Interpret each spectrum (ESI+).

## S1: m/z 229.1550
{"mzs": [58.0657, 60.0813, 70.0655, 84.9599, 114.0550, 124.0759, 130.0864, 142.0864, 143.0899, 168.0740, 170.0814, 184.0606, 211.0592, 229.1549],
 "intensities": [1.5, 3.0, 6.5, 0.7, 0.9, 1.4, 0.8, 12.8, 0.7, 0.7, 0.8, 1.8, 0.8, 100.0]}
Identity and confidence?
Fragment formulas: 142.0864 C7H12NO2+, 124.0759 C7H10NO+, 114.0550 C5H8NO2+, 70.0655 C4H8N+, 60.0813 C3H10N+, 58.0657 C3H8N+. Tentatively Tmap, CC(C(=O)N1CCCC1C(=O)[O-])[N+](C)(C)C (C11H21N2O3, [M]+). Class: Carboxylic acids and derivatives. Estimated probability 0.69. tR 25 s.
Chance of each structure for C11H20N2O3 [M]+: Tmap, CC(C(=O)N1CCCC1C(=O)[O-])[N+](C)(C)C (69%) | not listed (31%)

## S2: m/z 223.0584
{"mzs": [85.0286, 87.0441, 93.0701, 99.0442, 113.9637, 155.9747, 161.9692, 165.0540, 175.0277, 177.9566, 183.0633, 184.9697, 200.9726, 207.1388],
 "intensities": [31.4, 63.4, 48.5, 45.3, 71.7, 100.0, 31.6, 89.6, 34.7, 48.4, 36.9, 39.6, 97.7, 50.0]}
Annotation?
Ion formula probably C9H12NaO5+. Another ion of the same compound would help confirm this. Much of the strong signal is not assigned to this ion. tR 27 s.

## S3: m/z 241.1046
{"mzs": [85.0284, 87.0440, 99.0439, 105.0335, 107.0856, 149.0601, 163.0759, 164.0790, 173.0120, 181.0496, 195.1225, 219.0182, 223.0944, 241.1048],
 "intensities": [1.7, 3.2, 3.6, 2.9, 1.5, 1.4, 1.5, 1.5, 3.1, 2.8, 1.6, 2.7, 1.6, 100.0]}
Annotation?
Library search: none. No confident formula. Mass differences fit H2O to 223.0944. Small ions: 87.0440 C4H7O2+, 85.0284 C4H5O2+. tR 26 s.

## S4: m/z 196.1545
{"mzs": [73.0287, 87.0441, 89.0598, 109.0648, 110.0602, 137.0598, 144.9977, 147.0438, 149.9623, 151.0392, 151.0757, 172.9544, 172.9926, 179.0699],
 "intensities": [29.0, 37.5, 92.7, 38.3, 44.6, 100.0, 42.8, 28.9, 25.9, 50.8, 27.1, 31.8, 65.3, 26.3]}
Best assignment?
Peaks explained: 89.0598 C4H9O2+, 87.0441 C4H7O2+, 73.0287 C3H5O2+. Ion formula probably C8H22NO4+. Much of the strong signal is not assigned to this ion. tR 26 s.

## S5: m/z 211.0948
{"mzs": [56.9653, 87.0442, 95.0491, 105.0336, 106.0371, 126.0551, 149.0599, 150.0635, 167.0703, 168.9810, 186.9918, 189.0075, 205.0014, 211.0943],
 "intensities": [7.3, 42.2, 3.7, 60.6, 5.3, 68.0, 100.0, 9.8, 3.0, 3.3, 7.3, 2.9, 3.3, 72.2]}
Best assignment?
Composition C9H16NaO4+; not identified further. Another ion of the same compound would help confirm this. tR 27 s.

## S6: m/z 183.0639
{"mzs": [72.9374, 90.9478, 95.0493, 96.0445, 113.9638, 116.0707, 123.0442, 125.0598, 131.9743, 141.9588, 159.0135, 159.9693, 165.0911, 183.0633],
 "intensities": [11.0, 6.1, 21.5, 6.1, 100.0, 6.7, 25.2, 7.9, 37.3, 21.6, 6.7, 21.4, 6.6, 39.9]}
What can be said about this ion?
Fragments: 125.0598 C7H9O2+, 123.0442 C7H7O2+, 95.0493 C6H7O+. Ion C9H11O4+, likely [M+H]+ of C9H10O4; structure open. Much of the strong signal is not assigned to this ion. tR 26 s.

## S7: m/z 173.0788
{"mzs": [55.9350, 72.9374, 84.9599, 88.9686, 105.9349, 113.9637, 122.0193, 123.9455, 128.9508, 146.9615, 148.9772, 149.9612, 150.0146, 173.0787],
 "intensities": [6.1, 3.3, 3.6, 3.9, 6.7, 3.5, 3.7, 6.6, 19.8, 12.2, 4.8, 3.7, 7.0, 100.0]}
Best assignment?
Ion formula probably C6H14NaO4+. A better scan would help confirm this. tR 25 s.

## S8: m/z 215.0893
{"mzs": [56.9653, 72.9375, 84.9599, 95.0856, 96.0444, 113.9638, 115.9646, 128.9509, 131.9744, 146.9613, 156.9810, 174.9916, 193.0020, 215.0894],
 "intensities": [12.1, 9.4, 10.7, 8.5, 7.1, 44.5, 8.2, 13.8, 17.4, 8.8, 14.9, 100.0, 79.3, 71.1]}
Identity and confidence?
Ion formula probably C8H16NaO5+. Another ion of the same compound would help confirm this. Much of the strong signal is not assigned to this ion. tR 25 s.

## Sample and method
Source: Homo sapiens
Acquired on: Q Exactive
Study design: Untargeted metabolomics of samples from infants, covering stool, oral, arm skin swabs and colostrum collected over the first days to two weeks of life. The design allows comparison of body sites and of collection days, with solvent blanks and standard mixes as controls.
Material: arm skin swab
Method: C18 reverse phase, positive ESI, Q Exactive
Time: day 0
Extract: ethanol-water (9:1)
Tags: SEED, untargeted metabolomics, fecal
